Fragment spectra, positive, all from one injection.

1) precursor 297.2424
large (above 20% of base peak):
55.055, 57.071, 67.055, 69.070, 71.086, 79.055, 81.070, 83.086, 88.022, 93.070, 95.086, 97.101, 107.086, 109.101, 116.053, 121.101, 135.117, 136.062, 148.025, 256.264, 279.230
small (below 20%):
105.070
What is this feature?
Composition C18H33O3+; not identified further. Estimated probability 1.00. Elutes at 186 s.
Peak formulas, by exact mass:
  135.117: C10H15+ loss of C8H18O3
  109.101: C8H13+ loss of C10H20O3
  107.086: C8H11+ loss of C10H22O3
  105.070: C8H9+ loss of C10H24O3
  97.101: C7H13+
  95.086: C7H11+
  93.070: C7H9+
  83.086: C6H11+
  81.070: C6H9+
  79.055: C6H7+
  71.086: C5H11+
  69.070: C5H9+
  67.055: C5H7+
  57.071: C4H9+
  55.055: C4H7+

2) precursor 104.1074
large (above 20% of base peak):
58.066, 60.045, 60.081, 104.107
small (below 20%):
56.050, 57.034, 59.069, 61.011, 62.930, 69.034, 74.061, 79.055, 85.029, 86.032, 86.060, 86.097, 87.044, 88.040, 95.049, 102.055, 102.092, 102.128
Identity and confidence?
Ion formula probably C5H14NO+. May be an in-source fragment. Estimated probability 0.83. Elutes at 189 s.
Peak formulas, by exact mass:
  104.107: precursor
  74.061: C3H8NO+ loss of C2H6
  60.081: C3H10N+ loss of C2H4O
  60.045: C2H6NO+ loss of C3H8
  58.066: C3H8N+ loss of C2H6O
  56.050: C3H6N+ loss of C2H8O

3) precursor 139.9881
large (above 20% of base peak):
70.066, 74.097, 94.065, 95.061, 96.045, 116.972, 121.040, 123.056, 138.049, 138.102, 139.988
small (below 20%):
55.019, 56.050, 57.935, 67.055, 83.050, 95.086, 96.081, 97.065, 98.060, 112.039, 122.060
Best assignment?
Likely inorganic or metal-containing ion. This scan alone may not settle the call. Estimated probability 0.78. Elutes at 189 s.

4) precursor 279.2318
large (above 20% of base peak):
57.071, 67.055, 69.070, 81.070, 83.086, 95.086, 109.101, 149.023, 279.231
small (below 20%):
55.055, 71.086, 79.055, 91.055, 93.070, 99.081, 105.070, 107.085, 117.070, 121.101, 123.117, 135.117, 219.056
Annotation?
Composition C18H31O2+; not identified further. Class: Fatty Acyls. Estimated probability 1.00. Elutes at 190 s.
Peak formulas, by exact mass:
  279.231: precursor
  135.117: C10H15+ loss of C8H16O2
  123.117: C9H15+ loss of C9H16O2
  117.070: C9H9+ loss of C9H22O2
  109.101: C8H13+ loss of C10H18O2
  107.085: C8H11+ loss of C10H20O2
  105.070: C8H9+ loss of C10H22O2
  99.081: C6H11O+ loss of C12H20O
  95.086: C7H11+ loss of C11H20O2
  93.070: C7H9+ loss of C11H22O2
  91.055: C7H7+ loss of C11H24O2
  83.086: C6H11+ loss of C12H20O2
  81.070: C6H9+ loss of C12H22O2
  79.055: C6H7+
  71.086: C5H11+
  69.070: C5H9+
  67.055: C5H7+
  57.071: C4H9+
  55.055: C4H7+

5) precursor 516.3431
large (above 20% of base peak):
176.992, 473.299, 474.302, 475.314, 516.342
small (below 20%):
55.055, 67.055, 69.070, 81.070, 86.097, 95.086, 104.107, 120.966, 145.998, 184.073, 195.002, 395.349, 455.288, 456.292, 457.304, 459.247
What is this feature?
Composition C25H52NNaO6P+; not identified further. Elutes at 190 s.

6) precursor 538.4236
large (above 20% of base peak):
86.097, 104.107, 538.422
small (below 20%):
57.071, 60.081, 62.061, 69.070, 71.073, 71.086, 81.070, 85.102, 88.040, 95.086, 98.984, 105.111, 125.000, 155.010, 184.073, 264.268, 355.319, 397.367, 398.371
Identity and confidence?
Likely formula C28H60NO6P ([M+H]+, ion C28H61NO6P+). Estimated probability 0.84. Elutes at 192 s.
Peak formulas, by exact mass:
  538.422: precursor
  184.073: C5H15NO4P+
  155.010: C3H8O5P+
  125.000: C2H6O4P+
  104.107: C5H14NO+
  98.984: H4O4P+
  88.040: C3H6NO2+
  86.097: C5H12N+
  85.102: C6H13+
  71.086: C5H11+
  62.061: C2H8NO+
  60.081: C3H10N+
  57.071: C4H9+

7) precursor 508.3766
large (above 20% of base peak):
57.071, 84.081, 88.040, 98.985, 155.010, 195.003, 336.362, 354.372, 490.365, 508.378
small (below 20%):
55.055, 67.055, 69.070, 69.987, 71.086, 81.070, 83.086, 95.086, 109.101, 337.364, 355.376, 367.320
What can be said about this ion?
Ion formula probably C26H55NO6P+. Class: Glycerophospholipids. Estimated probability 0.80. Elutes at 195 s.
Peak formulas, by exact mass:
  508.378: precursor
  155.010: C3H8O5P+
  109.101: C8H13+
  98.985: H4O4P+
  95.086: C7H11+
  88.040: C3H6NO2+
  84.081: C5H10N+
  83.086: C6H11+
  81.070: C6H9+
  71.086: C5H11+
  69.070: C5H9+
  67.055: C5H7+
  57.071: C4H9+
  55.055: C4H7+

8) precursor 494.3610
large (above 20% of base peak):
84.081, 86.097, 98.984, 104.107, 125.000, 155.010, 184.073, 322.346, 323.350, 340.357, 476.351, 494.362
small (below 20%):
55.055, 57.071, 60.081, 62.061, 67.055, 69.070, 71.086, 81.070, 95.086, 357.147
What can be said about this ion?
Tentatively the lipid LPC O-17:1 (C25H52NO6P, [M+H]+). Estimated probability 0.53. Elutes at 197 s.
Peak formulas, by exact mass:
  494.362: precursor
  476.351: C25H51NO5P+ loss of H2O
  184.073: C5H15NO4P+
  155.010: C3H8O5P+
  125.000: C2H6O4P+
  104.107: C5H14NO+
  98.984: H4O4P+
  95.086: C7H11+
  86.097: C5H12N+
  84.081: C5H10N+
  81.070: C6H9+
  71.086: C5H11+
  69.070: C5H9+
  67.055: C5H7+
  62.061: C2H8NO+
  60.081: C3H10N+
  57.071: C4H9+
  55.055: C4H7+

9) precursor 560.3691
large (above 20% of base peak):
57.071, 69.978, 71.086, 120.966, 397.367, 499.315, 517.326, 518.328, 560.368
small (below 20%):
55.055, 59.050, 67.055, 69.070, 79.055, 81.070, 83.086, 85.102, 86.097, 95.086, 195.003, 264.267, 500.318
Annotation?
Probably LPE 22:0, C27H56NO7P, as [M+Na]+. Estimated probability 0.87. Elutes at 197 s.
Peak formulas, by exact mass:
  560.368: precursor
  517.326: C25H51NaO7P+ loss of C2H5N
  264.267: C16H35NNa+
  195.003: C3H9NaO6P+
  95.086: C7H11+
  86.097: C5H12N+
  85.102: C6H13+
  83.086: C6H11+
  81.070: C6H9+
  79.055: C6H7+
  71.086: C5H11+
  69.070: C5H9+
  67.055: C5H7+
  59.050: C3H7O+
  57.071: C4H9+
  55.055: C4H7+

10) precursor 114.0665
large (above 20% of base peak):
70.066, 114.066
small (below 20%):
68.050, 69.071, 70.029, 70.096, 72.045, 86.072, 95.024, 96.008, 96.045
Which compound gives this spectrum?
Likely formula C4H7N3O ([M+H]+, ion C4H8N3O+). Elutes at 197 s.

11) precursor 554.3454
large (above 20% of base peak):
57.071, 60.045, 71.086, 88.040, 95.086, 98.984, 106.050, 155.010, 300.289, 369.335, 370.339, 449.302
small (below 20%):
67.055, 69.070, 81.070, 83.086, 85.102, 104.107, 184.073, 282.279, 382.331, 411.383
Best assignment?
Composition C26H53NO9P+; not identified further. Class: Glycerophospholipids. Estimated probability 1.00. Elutes at 198 s.
Peak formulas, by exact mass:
  282.279: C18H36NO+
  184.073: C5H15NO4P+
  155.010: C3H8O5P+
  106.050: C3H8NO3+
  104.107: C5H14NO+
  98.984: H4O4P+
  95.086: C7H11+
  88.040: C3H6NO2+
  85.102: C6H13+
  83.086: C6H11+
  81.070: C6H9+
  71.086: C5H11+
  69.070: C5H9+
  67.055: C5H7+
  60.045: C2H6NO+
  57.071: C4H9+

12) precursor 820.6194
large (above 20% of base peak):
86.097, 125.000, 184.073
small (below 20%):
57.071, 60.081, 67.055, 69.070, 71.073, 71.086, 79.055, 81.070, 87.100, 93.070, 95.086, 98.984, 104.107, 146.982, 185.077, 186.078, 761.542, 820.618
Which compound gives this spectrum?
Probably PC O-40:6, C48H86NO7P, as [M+H]+. Estimated probability 0.76. Elutes at 199 s.
Peak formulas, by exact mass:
  820.618: precursor
  184.073: C5H15NO4P+
  125.000: C2H6O4P+
  86.097: C5H12N+
  60.081: C3H10N+

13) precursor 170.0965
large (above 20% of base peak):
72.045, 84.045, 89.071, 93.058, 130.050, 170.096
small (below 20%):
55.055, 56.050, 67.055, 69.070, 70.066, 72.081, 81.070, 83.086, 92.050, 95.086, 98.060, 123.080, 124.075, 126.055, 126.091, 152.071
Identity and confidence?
Composition C12H12N+; not identified further. Elutes at 201 s.

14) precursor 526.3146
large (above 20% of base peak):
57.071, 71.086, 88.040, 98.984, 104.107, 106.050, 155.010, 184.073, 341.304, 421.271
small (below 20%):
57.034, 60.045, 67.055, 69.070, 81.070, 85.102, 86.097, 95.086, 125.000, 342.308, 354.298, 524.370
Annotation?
Composition C24H49NO9P+; not identified further. Class: Glycerophospholipids. Estimated probability 1.00. Elutes at 202 s.
Peak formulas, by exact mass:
  184.073: C5H15NO4P+
  155.010: C3H8O5P+
  125.000: C2H6O4P+
  106.050: C3H8NO3+
  104.107: C5H14NO+
  98.984: H4O4P+
  95.086: C7H11+
  88.040: C3H6NO2+
  86.097: C5H12N+
  85.102: C6H13+
  81.070: C6H9+
  71.086: C5H11+
  69.070: C5H9+
  67.055: C5H7+
  60.045: C2H6NO+
  57.071: C4H9+
  57.034: C3H5O+

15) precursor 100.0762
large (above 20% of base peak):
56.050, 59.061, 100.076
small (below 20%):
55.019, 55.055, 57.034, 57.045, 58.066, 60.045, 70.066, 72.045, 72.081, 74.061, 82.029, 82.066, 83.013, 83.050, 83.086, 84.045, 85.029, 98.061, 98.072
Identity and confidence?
Composition C5H10NO+; not identified further. Elutes at 203 s.

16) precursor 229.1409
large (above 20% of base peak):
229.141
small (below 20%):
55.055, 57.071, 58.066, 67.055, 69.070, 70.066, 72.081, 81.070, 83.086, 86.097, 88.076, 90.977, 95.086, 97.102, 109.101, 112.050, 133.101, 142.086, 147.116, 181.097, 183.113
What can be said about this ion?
By mass alone: 112.050 C4H6N3O+, 86.097 C5H12N+, 72.081 C4H10N+, 70.066 C4H8N+. Often a marker: 86.097 (leucine or isoleucine immonium), 70.066 (proline immonium); isomers are possible. Elutes at 203 s.

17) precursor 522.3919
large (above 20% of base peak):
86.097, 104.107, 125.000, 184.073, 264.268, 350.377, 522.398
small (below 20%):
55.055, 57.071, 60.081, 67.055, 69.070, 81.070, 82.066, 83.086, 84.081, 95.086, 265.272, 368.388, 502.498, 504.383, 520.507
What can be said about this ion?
Tentatively the lipid LPC O-19:1 (C27H56NO6P, [M+H]+). Estimated probability 0.60. Elutes at 203 s.
Peak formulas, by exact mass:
  522.398: precursor
  504.383: C27H55NO5P+ loss of H2O
  184.073: C5H15NO4P+
  125.000: C2H6O4P+
  104.107: C5H14NO+
  95.086: C7H11+
  86.097: C5H12N+
  84.081: C5H10N+
  83.086: C6H11+
  82.066: C5H8N+
  81.070: C6H9+
  69.070: C5H9+
  67.055: C5H7+
  60.081: C3H10N+
  57.071: C4H9+
  55.055: C4H7+

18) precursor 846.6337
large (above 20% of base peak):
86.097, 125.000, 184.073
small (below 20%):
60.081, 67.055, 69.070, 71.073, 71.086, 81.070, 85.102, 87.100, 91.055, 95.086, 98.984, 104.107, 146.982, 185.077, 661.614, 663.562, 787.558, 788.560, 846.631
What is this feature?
Ion formula probably C48H90NNaO7P+. Class: Glycerophospholipids. Another ion of the same compound would help confirm this. Estimated probability 0.84. Elutes at 205 s.
Peak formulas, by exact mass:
  846.631: precursor
  146.982: C2H5NaO4P+
  86.097: C5H12N+
  71.086: C5H11+
  60.081: C3H10N+

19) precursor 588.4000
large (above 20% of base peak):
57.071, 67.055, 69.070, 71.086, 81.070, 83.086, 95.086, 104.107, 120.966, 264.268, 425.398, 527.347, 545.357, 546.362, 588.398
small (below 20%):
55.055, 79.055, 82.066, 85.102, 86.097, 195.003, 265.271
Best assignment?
Composition C29H60NNaO7P+; not identified further. Class: Glycerophospholipids. Estimated probability 0.97. Elutes at 206 s.
Peak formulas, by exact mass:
  588.398: precursor
  527.347: C27H53NaO6P+ loss of C2H7NO
  195.003: C3H9NaO6P+
  104.107: C5H14NO+
  95.086: C7H11+
  86.097: C5H12N+
  85.102: C6H13+
  83.086: C6H11+
  82.066: C5H8N+
  81.070: C6H9+
  79.055: C6H7+
  71.086: C5H11+
  69.070: C5H9+
  67.055: C5H7+
  57.071: C4H9+
  55.055: C4H7+

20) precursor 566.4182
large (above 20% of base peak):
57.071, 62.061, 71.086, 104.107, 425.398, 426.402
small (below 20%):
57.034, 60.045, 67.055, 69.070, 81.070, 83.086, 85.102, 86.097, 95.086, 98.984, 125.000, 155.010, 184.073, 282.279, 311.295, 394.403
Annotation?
Composition C29H61NO7P+; not identified further. Class: Glycerophospholipids. Estimated probability 0.99. Elutes at 208 s.
Peak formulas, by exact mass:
  311.295: C20H39O2+
  184.073: C5H15NO4P+
  155.010: C3H8O5P+
  125.000: C2H6O4P+
  104.107: C5H14NO+
  98.984: H4O4P+
  95.086: C7H11+
  86.097: C5H12N+
  85.102: C6H13+
  83.086: C6H11+
  81.070: C6H9+
  71.086: C5H11+
  69.070: C5H9+
  67.055: C5H7+
  62.061: C2H8NO+
  60.045: C2H6NO+
  57.071: C4H9+
  57.034: C3H5O+

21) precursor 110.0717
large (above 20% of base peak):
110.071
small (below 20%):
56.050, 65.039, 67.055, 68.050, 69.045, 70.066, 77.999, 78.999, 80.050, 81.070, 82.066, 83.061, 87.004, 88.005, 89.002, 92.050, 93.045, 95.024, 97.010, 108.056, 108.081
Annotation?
Composition C5H8N3+; not identified further. Elutes at 209 s.

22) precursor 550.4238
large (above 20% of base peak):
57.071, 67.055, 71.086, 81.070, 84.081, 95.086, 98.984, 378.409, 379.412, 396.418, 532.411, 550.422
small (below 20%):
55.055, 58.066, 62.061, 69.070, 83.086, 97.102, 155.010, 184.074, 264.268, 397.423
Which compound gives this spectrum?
Ion formula probably C29H61NO6P+. Class: Glycerophospholipids. This scan alone may not settle the call. Estimated probability 0.88. Elutes at 209 s.
Peak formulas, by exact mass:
  550.422: precursor
  184.074: C5H15NO4P+
  155.010: C3H8O5P+
  98.984: H4O4P+
  97.102: C7H13+
  95.086: C7H11+
  84.081: C5H10N+
  83.086: C6H11+
  81.070: C6H9+
  71.086: C5H11+
  69.070: C5H9+
  67.055: C5H7+
  62.061: C2H8NO+
  58.066: C3H8N+
  57.071: C4H9+
  55.055: C4H7+

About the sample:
MS platform: Q Exactive Plus
Run type: blank
Method: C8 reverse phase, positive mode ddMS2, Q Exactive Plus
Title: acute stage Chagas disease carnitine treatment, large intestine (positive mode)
